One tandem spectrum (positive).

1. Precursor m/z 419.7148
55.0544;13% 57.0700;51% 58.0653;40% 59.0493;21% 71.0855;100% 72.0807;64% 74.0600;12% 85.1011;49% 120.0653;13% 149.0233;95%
By mass alone: 120.0653 C4H10NO3+, 85.1011 C6H13+, 74.0600 C3H8NO+, 72.0807 C4H10N+, 71.0855 C5H11+, 59.0493 C3H7O+, 58.0653 C3H8N+, 57.0700 C4H9+, 55.0544 C4H7+. Elutes at 167 s.

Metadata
Species: Mus musculus
MS platform: Q Exactive
Study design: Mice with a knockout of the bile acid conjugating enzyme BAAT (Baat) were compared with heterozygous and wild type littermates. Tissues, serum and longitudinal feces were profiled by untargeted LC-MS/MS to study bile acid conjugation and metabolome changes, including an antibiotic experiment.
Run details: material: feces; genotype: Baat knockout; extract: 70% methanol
Dataset: BAAT knockout mouse metabolome
Keywords: Mouse, bile acid, BAAT
